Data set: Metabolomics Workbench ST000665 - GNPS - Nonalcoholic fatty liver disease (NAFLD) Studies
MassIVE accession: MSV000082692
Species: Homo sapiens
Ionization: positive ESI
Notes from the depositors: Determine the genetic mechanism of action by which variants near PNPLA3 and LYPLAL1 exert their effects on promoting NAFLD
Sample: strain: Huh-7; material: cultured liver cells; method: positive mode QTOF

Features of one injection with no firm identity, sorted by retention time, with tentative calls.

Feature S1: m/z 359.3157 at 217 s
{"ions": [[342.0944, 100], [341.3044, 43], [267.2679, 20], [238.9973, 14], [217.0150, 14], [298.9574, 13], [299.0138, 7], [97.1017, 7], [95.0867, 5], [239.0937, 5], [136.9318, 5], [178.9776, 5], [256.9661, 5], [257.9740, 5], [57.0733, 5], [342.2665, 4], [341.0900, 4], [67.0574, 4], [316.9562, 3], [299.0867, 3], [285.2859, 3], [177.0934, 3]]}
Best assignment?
Best ion formula, uncertain: C21H43O4+.

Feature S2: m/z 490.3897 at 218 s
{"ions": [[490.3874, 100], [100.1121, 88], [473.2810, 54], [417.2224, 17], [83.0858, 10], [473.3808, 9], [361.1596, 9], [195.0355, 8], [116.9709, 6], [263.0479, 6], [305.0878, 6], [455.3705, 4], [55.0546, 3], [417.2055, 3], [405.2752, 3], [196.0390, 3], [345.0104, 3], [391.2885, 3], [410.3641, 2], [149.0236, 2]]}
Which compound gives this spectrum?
Best ion formula, uncertain: C30H52NO4+. This scan alone may not settle the call. Confidence 0.79.
Assigned peaks: 490.3874: C30H52NO4+ precursor; 100.1121: C6H14N+; 83.0858: C6H11+

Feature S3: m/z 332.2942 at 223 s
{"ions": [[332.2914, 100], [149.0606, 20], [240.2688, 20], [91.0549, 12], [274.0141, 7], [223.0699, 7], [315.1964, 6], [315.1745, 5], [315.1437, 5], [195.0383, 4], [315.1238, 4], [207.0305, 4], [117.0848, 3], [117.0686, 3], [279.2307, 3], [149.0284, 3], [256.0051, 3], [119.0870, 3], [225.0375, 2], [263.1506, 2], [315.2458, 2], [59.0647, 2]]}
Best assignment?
Small ions: 91.0549 C7H7+. Formula: undetermined. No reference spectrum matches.

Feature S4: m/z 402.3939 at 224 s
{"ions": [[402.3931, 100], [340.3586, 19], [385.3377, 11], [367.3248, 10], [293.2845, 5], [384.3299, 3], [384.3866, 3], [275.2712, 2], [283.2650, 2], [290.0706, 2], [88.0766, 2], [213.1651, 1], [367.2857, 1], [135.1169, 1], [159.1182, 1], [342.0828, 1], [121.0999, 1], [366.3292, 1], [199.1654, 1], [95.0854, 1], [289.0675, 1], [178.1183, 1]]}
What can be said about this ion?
Best ion formula, uncertain: C24H52NO3+. This scan alone may not settle the call.

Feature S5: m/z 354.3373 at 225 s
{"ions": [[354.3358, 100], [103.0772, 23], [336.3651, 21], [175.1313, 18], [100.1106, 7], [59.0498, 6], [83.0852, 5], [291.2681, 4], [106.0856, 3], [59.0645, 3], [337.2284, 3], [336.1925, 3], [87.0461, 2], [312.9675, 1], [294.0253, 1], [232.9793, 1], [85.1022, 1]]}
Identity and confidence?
Best ion formula, uncertain: C22H44NO2+. This scan alone may not settle the call.

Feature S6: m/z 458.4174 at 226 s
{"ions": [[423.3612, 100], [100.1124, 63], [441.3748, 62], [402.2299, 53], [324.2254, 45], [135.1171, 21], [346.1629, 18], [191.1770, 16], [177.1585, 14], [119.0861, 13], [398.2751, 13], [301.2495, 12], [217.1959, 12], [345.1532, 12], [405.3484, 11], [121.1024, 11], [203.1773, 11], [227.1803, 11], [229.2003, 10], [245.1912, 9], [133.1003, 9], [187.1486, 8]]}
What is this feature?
Small ions: 135.1171 C10H15+, 119.0861 C9H11+, 100.1124 C6H14N+. Formula: undetermined. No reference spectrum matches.

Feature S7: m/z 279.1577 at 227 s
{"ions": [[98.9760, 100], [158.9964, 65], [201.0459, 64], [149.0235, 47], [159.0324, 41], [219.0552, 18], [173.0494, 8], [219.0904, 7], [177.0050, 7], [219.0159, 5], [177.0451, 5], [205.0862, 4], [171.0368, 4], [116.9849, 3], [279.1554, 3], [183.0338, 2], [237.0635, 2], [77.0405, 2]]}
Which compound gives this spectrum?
Probably not a sample metabolite as such: calcium adduct ion, CaC10H27N2O4+. Confidence 0.73.

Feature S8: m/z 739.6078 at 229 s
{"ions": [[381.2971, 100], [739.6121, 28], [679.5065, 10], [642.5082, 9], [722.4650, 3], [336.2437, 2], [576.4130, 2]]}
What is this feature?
Probably MG 18:0, C21H42O4, as [2M+Na]+. Another ion of the same compound would help confirm this. Confidence 0.71.
Assigned peaks: 739.6121: C42H84NaO8+ precursor; 381.2971: C21H42NaO4+

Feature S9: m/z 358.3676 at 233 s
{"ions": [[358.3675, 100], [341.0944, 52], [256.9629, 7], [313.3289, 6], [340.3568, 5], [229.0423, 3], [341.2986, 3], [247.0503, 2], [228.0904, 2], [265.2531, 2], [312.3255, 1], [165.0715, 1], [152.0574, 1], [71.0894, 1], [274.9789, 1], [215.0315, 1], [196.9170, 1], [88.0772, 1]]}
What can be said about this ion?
Best ion formula, uncertain: C22H48NO2+.

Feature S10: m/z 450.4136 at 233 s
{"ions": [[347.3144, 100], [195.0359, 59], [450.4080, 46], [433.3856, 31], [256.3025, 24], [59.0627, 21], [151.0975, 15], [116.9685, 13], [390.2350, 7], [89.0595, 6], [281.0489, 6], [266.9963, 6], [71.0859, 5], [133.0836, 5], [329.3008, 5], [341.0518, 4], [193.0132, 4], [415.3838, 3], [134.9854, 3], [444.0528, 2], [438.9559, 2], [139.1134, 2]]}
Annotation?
Small ions: 89.0595 C4H9O2+, 71.0859 C5H11+. Formula: undetermined. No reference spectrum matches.

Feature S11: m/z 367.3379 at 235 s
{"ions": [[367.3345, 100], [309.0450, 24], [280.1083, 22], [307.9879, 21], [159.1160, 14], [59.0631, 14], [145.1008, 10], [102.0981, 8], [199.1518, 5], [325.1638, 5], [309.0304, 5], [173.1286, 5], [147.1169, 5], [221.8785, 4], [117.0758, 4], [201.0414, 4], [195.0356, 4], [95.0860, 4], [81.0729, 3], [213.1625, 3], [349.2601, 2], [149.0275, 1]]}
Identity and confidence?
Small ions: 147.1169 C11H15+, 145.1008 C11H13+, 95.0860 C7H11+. Formula: undetermined. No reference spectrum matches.

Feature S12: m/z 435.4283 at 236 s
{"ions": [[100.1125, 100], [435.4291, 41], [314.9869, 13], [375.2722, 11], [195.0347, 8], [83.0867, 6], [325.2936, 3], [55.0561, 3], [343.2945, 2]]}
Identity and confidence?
Likely formula C28H54N2O ([M+H]+, ion C28H55N2O+). Confidence 0.75.
Assigned peaks: 435.4291: C28H55N2O+ precursor; 100.1125: C6H14N+; 83.0867: C6H11+

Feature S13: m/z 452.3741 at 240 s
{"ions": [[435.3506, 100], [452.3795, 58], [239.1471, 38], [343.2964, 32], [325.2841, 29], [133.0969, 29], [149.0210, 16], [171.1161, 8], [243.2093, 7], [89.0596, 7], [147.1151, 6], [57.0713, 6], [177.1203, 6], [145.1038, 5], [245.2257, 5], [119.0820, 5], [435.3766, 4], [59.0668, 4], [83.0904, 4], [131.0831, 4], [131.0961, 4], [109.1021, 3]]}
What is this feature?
Precursor loses NH3 to 435.3506. Small ions: 133.0969 C5H13N2O2+, 89.0596 C4H9O2+. Formula: undetermined. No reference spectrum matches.

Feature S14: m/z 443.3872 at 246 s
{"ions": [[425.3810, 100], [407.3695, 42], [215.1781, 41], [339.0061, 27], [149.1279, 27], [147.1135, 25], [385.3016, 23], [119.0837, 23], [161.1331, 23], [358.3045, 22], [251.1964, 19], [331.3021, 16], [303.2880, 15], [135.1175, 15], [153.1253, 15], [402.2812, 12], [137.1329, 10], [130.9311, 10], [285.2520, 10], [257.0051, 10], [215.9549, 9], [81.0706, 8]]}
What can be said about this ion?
The ion is C30H51O2+.

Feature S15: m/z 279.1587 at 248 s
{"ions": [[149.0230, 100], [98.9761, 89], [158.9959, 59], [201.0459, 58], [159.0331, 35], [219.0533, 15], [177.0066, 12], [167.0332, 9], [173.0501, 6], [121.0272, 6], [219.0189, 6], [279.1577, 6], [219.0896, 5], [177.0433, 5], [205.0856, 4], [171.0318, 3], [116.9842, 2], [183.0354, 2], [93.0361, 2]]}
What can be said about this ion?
Best ion formula, uncertain: C16H23O4+. Possibly formed in the source. Much of the strong signal is not assigned to this ion.

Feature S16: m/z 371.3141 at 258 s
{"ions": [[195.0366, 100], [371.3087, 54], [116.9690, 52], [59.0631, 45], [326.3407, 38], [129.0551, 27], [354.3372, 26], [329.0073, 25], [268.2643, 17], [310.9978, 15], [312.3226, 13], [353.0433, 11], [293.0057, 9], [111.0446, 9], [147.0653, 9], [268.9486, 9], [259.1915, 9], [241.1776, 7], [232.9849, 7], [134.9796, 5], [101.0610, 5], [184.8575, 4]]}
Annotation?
The ion is C22H43O4+. Much of the strong signal is not assigned to this ion.

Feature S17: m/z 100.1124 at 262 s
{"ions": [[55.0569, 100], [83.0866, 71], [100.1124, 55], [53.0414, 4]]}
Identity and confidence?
The ion is C6H14N+.

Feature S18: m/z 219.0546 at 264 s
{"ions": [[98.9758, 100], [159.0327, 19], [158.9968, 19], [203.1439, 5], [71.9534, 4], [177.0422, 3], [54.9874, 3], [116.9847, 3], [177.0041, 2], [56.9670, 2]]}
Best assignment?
Reads as metal adduct ion. Confidence 0.60.

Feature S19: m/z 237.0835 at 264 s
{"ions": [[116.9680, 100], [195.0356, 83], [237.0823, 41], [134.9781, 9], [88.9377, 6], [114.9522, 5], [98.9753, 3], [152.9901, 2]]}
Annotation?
Probably not a sample metabolite as such: calcium adduct ion, CaC8H21O3S+. Confidence 0.93.

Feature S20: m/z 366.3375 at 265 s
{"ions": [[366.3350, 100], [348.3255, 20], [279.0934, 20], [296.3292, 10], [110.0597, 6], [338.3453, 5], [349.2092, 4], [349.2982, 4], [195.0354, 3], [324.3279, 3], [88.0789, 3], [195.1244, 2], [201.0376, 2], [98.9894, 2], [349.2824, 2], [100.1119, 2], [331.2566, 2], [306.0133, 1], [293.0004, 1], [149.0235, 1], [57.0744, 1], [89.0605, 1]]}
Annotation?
Precursor loses CO to 338.3453, C2H2O to 324.3279. Small ions: 100.1119 C6H14N+. Formula: undetermined. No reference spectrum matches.

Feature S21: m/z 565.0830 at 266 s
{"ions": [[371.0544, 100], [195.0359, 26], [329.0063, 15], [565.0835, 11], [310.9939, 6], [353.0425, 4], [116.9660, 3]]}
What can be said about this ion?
Formula: undetermined. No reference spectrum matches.

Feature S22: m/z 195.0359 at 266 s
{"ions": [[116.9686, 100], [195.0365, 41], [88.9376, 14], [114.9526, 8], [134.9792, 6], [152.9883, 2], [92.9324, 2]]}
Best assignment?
Reads as inorganic or metal-containing ion. Confidence 0.80.
